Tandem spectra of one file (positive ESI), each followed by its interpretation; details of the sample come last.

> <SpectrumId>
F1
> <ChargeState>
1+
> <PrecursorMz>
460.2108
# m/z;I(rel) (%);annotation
41.038;8;C3H5+
93.056;12;C6H7N+•
107.049;100;C7H7O+
128.069;21;C6H10NO2+
133.065;15;C9H9O+
142.078;19;C11H10+•
143.086;17;
155.081;10;
157.100;11;C12H13+
171.117;49;C13H15+
181.100;8;C14H13+
184.091;13;
199.112;35;C14H15O+
209.097;9;C15H13O+
210.102;10;
211.146;10;
227.106;56;C15H15O2+
234.114;12;
Interpretation: Composition C28H30NO5+; not identified further. This scan alone may not settle the call. tR 6.0 min.

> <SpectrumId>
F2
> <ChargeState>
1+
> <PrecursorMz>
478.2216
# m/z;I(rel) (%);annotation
93.070;6;C7H9+
159.115;26;
185.094;8;C13H13O+
199.112;17;C14H15O+
201.128;25;C14H17O+
203.104;11;
212.081;6;
227.107;39;C15H15O2+
234.112;100;C13H16NO3+
235.118;6;
245.116;40;C15H17O3+
338.141;7;
376.188;16;C24H26NO3+
416.220;15;C27H30NO3+ (CH2O3 lost)
434.232;13;C27H32NO4+ (CO2 lost)
442.201;10;C28H28NO4+ (2 H2O lost)
460.211;28;C28H30NO5+ (H2O lost)
478.218;16;C28H32NO6+ precursor
Interpretation: Likely formula C28H31NO6 ([M+H]+, ion C28H32NO6+). tR 6.2 min.

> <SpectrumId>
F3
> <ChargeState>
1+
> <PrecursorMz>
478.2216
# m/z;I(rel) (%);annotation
83.049;23;C5H7O+
127.054;26;C10H7+
129.068;26;
135.066;20;C5H11O4+
150.091;47;C9H12NO+
151.074;27;C9H11O2+
156.093;31;C12H12+•
157.102;25;
159.079;22;C11H11O+
166.080;18;
176.067;19;
186.111;25;C9H16NO3+
199.113;73;C14H15O+
210.103;16;C15H14O+•
213.129;30;
227.106;100;C15H15O2+
237.125;19;C17H17O+
241.118;41;
Interpretation: Tentative composition C28H32NO6+. This scan alone may not settle the call. tR 5.3 min.

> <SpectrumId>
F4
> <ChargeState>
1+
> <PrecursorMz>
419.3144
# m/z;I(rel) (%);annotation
57.069;41;C4H9+
71.085;100;C5H11+
85.100;39;C6H13+
121.030;7;
127.147;13;C9H19+
149.023;63;C8H5O3+
275.166;6;
293.173;15;C17H25O4+
419.310;10;C26H43O4+ precursor
Interpretation: Likely formula C26H42O4 ([M+H]+, ion C26H43O4+). Likely class: Benzene and substituted derivatives. tR 10.3 min.
Candidates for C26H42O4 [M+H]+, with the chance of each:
- Diisononyl phthalate, CC(C)CCCCCCOC(=O)c1ccccc1C(=O)OCCCCCCC(C)C 0.30
- Bis(3,5,5-trimethylhexyl) phthalate, CC(CCOC(=O)c1ccccc1C(=O)OCCC(C)CC(C)(C)C)CC(C)(C)C 0.05
- bis(2,4-dimethylheptyl) benzene-1,2-dicarboxylate, CCCC(C)CC(C)COC(=O)c1ccccc1C(=O)OCC(C)CC(C)CCC 0.03
- something else 0.62

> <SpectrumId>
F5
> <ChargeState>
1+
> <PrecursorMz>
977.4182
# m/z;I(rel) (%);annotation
256.094;29;C13H15NNaO3+
456.214;33;
500.204;100;
501.206;4;
Interpretation: Tentative composition C56H62N2NaO12+. tR 5.8 min.

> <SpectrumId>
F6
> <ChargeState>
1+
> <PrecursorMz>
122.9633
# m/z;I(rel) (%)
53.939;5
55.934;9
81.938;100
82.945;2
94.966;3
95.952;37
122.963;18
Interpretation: Reads as inorganic or metal-containing ion. This scan alone may not settle the call. tR 13.6 min.

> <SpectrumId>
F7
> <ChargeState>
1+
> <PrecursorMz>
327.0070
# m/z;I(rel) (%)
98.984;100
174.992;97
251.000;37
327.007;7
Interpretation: Tentative composition C9H19Cl3O4P+. tR 6.4 min.
Candidates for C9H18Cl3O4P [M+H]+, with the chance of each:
- Tris(2-chloropropyl) phosphate, CC(Cl)COP(=O)(OCC(C)Cl)OCC(C)Cl 0.39
- Tris(1-chloro-2-propyl)phosphate, CC(CCl)OP(=O)(OC(C)CCl)OC(C)CCl 0.17
- bis(1-chloropropan-2-yl) 2-chloropropyl phosphate, CC(Cl)COP(=O)(OC(C)CCl)OC(C)CCl 0.06
- 1-chloropropan-2-yl bis(2-chloropropyl) phosphate, CC(Cl)COP(=O)(OCC(C)Cl)OC(C)CCl 0.04
- Tris(3-chloropropyl) phosphate, O=P(OCCCCl)(OCCCCl)OCCCCl 0.04
- something else 0.30

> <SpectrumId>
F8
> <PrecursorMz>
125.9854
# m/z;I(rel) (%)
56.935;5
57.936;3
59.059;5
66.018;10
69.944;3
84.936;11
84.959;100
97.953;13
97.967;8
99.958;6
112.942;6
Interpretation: Reads as inorganic or metal-containing ion. tR 13.5 min.

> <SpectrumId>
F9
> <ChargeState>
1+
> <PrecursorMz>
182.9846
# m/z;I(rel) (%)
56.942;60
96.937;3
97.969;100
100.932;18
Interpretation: Likely iron adduct ion: FeC5H7N2O2+. tR 13.4 min.

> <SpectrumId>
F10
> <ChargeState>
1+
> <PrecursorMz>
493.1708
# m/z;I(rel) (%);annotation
56.050;20;C3H6N+
58.065;34;C3H8N+
69.034;6;C4H5O+
119.050;7;
129.069;13;C10H9+
146.024;12;
147.054;12;C8H7N2O+
156.080;53;C11H10N+
158.058;5;
182.088;7;
183.087;6;C7H11N4O2+
185.108;10;C12H13N2+
197.108;100;C13H13N2+
213.100;16;C10H15NO4+•
236.083;5;
241.096;5;C14H13N2O2+
242.100;7;
286.095;5;C18H12N3O+
Interpretation: Likely formula C25H24N4O7 ([M+H]+, ion C25H25N4O7+). tR 5.2 min.

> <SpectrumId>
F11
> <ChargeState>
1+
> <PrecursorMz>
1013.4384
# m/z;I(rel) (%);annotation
172.073;4;C9H11NNaO+
218.079;3;
235.145;3;
253.156;20;C16H22NaO+
297.146;55;
323.124;5;
341.136;17;
474.224;32;
518.215;100;
519.218;5;
Interpretation: Tentative composition C56H66N2NaO14+. tR 5.4 min.

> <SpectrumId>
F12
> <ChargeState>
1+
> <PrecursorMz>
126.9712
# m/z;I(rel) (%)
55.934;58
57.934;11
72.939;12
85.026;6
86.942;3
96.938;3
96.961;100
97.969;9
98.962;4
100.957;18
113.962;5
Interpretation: Reads as inorganic or metal-containing ion. tR 13.7 min.

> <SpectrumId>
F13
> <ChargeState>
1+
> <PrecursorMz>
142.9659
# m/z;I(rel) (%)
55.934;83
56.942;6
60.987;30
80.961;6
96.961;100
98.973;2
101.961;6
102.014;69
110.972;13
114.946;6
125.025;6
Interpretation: Tentatively Dalapon, CC(Cl)(Cl)C(=O)O or a related isomer (C3H4Cl2O2, [M+H]+). Some main peaks are unassigned, so the spectrum may be mixed. tR 13.8 min.

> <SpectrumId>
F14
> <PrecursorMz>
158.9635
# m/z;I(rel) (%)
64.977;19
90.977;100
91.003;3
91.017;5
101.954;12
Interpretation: Reads as inorganic or metal-containing ion. This scan alone may not settle the call. tR 13.4 min.

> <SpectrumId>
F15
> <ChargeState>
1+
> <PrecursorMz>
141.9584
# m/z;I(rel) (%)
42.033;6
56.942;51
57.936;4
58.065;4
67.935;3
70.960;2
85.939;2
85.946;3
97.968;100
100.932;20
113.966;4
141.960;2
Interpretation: Reads as inorganic or metal-containing ion. tR 13.5 min.

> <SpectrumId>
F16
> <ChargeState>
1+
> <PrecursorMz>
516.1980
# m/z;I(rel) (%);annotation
172.072;33;C9H11NNaO+
173.076;4;
216.063;18;C10H11NNaO3+
227.105;2;
232.096;3;
254.077;13;C13H13NNaO3+
267.102;4;C17H15O3+
272.089;100;
273.090;2;
279.137;4;
285.110;3;
297.098;2;
323.126;10;
336.111;3;
419.169;3;
472.207;34;C27H31NNaO5+ (CO2 lost)
498.192;2;
516.198;58;C28H31NNaO7+ precursor
Interpretation: Likely formula C28H31NO7 ([M+Na]+, ion C28H31NNaO7+). tR 5.2 min.

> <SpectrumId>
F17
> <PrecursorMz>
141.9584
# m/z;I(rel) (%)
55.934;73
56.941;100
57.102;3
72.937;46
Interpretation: Reads as inorganic or metal-containing ion. tR 13.9 min.

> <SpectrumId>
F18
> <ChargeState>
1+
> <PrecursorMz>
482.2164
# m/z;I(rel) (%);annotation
60.054;19;
105.070;24;C8H9+
121.065;24;C8H9O+
136.076;46;C8H10NO+
143.084;29;
157.102;32;C12H13+
159.114;21;
162.057;29;
171.116;67;C13H15+
185.095;19;C13H13O+
199.110;51;C14H15O+
209.133;21;C16H17+
219.068;26;C15H9NO+•
227.105;54;C15H15O2+
227.128;31;C12H19O4+
237.125;100;
238.128;22;
255.135;46;
Interpretation: Likely formula C27H31NO7 ([M+H]+, ion C27H32NO7+). This scan alone may not settle the call. tR 5.3 min.

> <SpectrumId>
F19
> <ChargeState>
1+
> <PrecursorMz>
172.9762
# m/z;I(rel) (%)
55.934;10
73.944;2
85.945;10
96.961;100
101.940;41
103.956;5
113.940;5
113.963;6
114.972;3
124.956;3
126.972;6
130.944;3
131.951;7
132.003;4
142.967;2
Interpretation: Reads as inorganic or metal-containing ion. tR 13.7 min.

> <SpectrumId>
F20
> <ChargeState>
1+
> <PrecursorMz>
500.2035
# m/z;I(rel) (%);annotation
256.094;100;C13H15NNaO3+
257.096;2;
337.127;2;
349.163;3;
456.214;46;C27H31NNaO4+ (CO2 lost)
500.204;91;C28H31NNaO6+ precursor
Interpretation: Tentative composition C28H31NNaO6+. This ion alone may not settle the call. tR 6.1 min.

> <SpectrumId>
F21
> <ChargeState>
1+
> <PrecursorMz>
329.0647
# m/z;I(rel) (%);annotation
67.053;13;
79.054;14;C6H7+
95.050;12;
121.065;38;
123.044;23;C7H7O2+
128.062;42;C10H8+•
143.086;40;
149.061;32;
153.069;17;C12H9+
163.039;16;C9H7O3+
171.044;15;C11H7O2+
171.081;56;
185.057;12;
198.066;13;C13H10O2+•
199.075;41;C13H11O2+
205.049;100;C11H9O4+
219.026;25;
255.065;16;C15H11O4+ (C2H2O3 lost)
Interpretation: Tentative composition C17H13O7+. tR 5.3 min.

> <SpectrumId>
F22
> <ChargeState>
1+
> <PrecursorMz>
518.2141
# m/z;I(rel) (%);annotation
218.077;1;C10H13NNaO3+
235.144;2;
253.156;2;C16H22NaO+
297.146;11;C17H22NaO3+
323.121;1;
341.134;3;C18H22NaO5+
474.225;12;C27H33NNaO5+ (CO2 lost)
475.221;1;
518.215;100;C28H33NNaO7+ precursor
Interpretation: Likely formula C28H33NO7 ([M+Na]+, ion C28H33NNaO7+). tR 5.4 min.

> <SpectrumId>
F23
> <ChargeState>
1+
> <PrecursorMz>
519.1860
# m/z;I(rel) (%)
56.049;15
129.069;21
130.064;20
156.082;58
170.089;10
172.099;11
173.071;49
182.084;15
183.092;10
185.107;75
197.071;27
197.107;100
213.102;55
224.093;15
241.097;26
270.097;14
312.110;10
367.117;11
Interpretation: Likely calcium adduct ion: CaC17H39N2O11S+. tR 6.9 min.

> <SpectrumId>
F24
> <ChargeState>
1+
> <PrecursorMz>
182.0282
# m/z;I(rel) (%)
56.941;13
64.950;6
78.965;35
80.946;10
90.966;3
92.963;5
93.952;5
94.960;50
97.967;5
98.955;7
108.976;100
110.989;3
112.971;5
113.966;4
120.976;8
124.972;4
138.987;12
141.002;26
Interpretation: Reads as inorganic or metal-containing ion. tR 13.9 min.

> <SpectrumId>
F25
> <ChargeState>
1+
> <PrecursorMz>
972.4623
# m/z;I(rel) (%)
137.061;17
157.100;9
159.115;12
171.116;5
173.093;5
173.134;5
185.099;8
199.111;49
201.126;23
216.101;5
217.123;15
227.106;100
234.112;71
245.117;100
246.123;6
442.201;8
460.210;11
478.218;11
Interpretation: Fragments with one fitting formula: 171.116 C13H15+, 157.100 C12H13+. No confident formula. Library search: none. tR 5.8 min.

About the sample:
Source: Penicillium atrosanguineum
Acquired on: 6545 Q-TOF LC/MS
Study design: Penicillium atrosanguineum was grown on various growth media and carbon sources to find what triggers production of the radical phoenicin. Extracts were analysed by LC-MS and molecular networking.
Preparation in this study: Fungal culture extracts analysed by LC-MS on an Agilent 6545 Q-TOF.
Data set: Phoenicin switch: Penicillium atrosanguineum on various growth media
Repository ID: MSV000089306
